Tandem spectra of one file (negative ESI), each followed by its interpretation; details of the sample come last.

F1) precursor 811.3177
- Very strong: 61.9883; 99.0088 [C4H3O3-]; 101.0244 [C4H5O3-]; 147.0452 [C9H7O2-]; 719.2749 [C39H43O13- loss of C3H8O3]
- Strong: 59.0138 [C2H3O2-]; 99.0452 [C5H7O2-]; 121.0294 [C7H5O2-]
- Medium: 71.0139 [C3H3O2-]; 88.9881 [C2HO4-]
Ion formula probably C42H51O16-. Collision energy 27.5.

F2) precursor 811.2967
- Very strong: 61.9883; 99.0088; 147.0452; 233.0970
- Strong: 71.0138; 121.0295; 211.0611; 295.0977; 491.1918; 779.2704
Fragments with one fitting formula: 99.0088 C4H3O3-, 71.0138 C3H3O2-. Collision energy 27.5.

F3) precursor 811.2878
- Very strong: 153.0194 [C7H5O4-]; 168.0428 [C8H8O4-•]; 183.0662 [C9H11O4-]
- Strong: 57.0345 [C3H5O-]; 59.0138 [C2H3O2-]; 99.0452 [C5H7O2-]; 379.1609 [C16H27O10-]
- Medium: 101.0245 [C4H5O3-]; 125.0245 [C6H5O3-]; 235.1189 [C10H19O6-]
Ion formula probably C34H51O22-. Collision energy 27.5.

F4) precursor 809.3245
- Very strong: 71.0138 [C3H3O2-]; 133.0143 [C4H5O5-]
- Strong: 59.0138 [C2H3O2-]; 99.0452 [C5H7O2-]; 115.0037 [C4H3O4-]; 489.2135 [C26H33O9-]; 601.2654 [C32H41O11-]; 603.2813 [C32H43O11-]; 661.2866 [C34H45O13- loss of C5H8O5]
- Medium: 571.2550 [C31H39O10-]
Ion formula probably C39H53O18-. Collision energy 27.5.

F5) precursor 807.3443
- Very strong: 763.3542 [C39H55O15- loss of CO2]
- Strong: 87.0087 [C3H3O3-]; 103.0401 [C4H7O3-]
- Medium: 59.0138 [C2H3O2-]; 68.9957; 112.9857; 515.2650 [C29H39O8-]; 557.2745; 721.3435; 764.3572
Ion formula probably C40H55O17-. Collision energy 27.5.

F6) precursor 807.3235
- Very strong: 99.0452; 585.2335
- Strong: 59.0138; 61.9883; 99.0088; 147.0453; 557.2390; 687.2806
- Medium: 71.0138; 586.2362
Fragments with one fitting formula: 99.0452 C5H7O2-, 99.0088 C4H3O3-, 71.0138 C3H3O2-, 59.0138 C2H3O2-. Collision energy 27.5.

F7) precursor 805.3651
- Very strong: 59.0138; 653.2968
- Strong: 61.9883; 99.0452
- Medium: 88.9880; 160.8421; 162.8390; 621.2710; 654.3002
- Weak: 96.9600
Fragments with one fitting formula: 99.0452 C5H7O2-, 59.0138 C2H3O2-. Collision energy 27.5.

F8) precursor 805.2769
- Very strong: 85.0295 [C4H5O2-]; 191.0197 [C6H7O7-]
- Strong: 385.0768
- Medium: 57.0345 [C3H5O-]; 59.0138 [C2H3O2-]; 71.0138 [C3H3O2-]; 111.0088 [C5H3O3-]; 129.0195 [C5H5O4-]; 147.0300 [C5H7O5-]; 209.0302 [C6H9O8-]
Ion formula probably C35H49O21-. Collision energy 27.5.

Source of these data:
Source given for the study: Melia azedarach
Acquired on: Q Exactive
Study: Reference metabolome of Melia azedarach, several tissues, redundant spectra removed
